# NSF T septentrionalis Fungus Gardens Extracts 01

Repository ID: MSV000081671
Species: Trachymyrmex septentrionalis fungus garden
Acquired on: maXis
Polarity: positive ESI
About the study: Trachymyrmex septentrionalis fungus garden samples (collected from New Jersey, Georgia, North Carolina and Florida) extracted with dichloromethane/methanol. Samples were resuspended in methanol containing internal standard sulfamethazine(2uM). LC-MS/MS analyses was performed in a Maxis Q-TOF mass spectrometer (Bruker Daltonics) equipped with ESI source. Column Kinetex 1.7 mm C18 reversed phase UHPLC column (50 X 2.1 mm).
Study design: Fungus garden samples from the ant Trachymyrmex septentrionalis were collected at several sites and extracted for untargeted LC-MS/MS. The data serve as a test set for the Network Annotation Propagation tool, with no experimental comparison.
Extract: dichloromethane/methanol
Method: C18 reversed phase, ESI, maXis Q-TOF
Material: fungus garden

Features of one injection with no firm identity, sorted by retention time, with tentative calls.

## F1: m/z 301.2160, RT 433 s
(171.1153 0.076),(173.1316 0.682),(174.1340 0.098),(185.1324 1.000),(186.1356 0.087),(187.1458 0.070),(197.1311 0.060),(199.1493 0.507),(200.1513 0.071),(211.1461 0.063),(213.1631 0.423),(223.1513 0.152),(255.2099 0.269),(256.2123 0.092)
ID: Ion formula C20H29O2+; adduct and structure open. A better scan would help confirm this.
Structure candidates for C20H28O2 [M+H]+, most likely first: dehydroabietic acid, CC(C)c1ccc2c(c1)CCC1C(C)(C(=O)O)CCCC21C 0.09 | CC(C)c1ccc2c(c1)CCC1C(C)(OC=O)CCCC21C 0.05 | C=C1CC2C1CC=C1C2CCC2C(C)(C(=O)O)CCCC12C 0.03 | not listed 0.83
Peak assignments: 173.1316: C13H17+ | 185.1324: C14H17+ | 213.1631: C16H21+ (C4H8O2 lost) | 255.2099: C19H27+ (CH2O2 lost)

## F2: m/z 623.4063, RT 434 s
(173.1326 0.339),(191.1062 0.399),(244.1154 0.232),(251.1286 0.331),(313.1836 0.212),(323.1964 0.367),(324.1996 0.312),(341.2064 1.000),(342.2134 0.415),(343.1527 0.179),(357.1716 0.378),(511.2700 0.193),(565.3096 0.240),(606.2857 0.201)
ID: Ion formula C40H56NaO4+; adduct and structure open. A better scan would help confirm this.

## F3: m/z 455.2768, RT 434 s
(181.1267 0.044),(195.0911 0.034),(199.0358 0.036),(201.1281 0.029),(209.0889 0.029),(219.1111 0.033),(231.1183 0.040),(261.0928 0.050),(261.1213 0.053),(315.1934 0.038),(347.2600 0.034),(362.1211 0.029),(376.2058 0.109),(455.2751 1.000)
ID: Ion formula probably C26H40NaO5+. Another ion of the same compound would help confirm this.

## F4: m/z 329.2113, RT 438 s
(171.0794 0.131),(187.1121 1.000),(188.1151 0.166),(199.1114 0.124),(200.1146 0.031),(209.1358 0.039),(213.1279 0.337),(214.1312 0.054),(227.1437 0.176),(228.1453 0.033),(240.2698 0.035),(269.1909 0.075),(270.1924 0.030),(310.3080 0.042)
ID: Tentatively methyl 7-oxodehydroabietate, COC(=O)C1(C)CCCC2(C)c3ccc(C(C)C)cc3C(=O)CC12 (C21H28O3, [M+H]+). Likely class: Prenol lipids.
Structure candidates for C21H28O3 [M+H]+, most likely first: methyl 7-oxodehydroabietate, COC(=O)C1(C)CCCC2(C)c3ccc(C(C)C)cc3C(=O)CC12 0.53 | Cc1c(C(C)C)ccc2c1C(=O)CC1C(C)(C(=O)O)CCCC21C 0.04 | not listed 0.43
Peak assignments: 171.0794: C12H11O+ | 187.1121: C13H15O+ | 199.1114: C14H15O+ | 213.1279: C15H17O+ | 227.1437: C16H19O+ | 269.1909: C19H25O+ (C2H4O2 lost)

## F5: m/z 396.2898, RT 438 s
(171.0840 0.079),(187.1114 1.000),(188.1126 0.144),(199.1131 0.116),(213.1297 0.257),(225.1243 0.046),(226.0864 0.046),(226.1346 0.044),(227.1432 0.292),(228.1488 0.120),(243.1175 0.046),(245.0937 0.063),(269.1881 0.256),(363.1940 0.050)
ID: Ion formula probably C26H38NO2+. A better scan would help confirm this.
Peak assignments: 187.1114: C13H15O+ | 226.0864: C14H12NO2+ | 227.1432: C16H19O+

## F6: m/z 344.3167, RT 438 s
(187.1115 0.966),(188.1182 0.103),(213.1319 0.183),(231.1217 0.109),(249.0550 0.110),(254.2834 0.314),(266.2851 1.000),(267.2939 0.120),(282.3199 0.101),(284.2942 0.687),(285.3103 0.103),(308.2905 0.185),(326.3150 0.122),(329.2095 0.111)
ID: Tentatively the lipid Cer 20:0;O2 (C20H41NO3, [M+H]+).

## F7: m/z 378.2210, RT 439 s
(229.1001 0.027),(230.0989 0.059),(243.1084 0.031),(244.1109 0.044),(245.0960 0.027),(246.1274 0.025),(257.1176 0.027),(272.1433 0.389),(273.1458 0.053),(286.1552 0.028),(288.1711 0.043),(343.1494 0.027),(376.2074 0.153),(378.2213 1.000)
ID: C28H28N+; most likely C28H27N as [M+H]+. No structure assigned. A better scan would help confirm this.
Structure candidates for C28H27N [M+H]+, most likely first: CC1C=CC=C(C(C)C2=Cc3c(n(-c4ccccc4)c4ccccc34)CC2)C=C1 0.11 | 2,3-bis[(E)-2-(2,4-dimethylphenyl)ethenyl]-1H-indole, Cc1ccc(C=Cc2[nH]c3ccccc3c2C=Cc2ccc(C)cc2C)c(C)c1 0.03 | Cc1ccc(N(c2ccc(-c3ccccc3)cc2)c2ccc(C)c(C)c2)cc1C 0.03 | not listed 0.83
Peak assignments: 229.1001: C18H13+ | 244.1109: C18H14N+ | 246.1274: C18H16N+ | 272.1433: C20H18N+ | 378.2213: precursor

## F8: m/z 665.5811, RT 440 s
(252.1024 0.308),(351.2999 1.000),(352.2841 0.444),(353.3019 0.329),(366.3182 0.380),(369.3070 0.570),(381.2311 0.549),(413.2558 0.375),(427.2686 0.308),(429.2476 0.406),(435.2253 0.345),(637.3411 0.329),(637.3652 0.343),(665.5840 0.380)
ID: Ion formula probably C40H77N2O5+. A better scan would help confirm this. Much of the strong signal is not assigned to this ion.
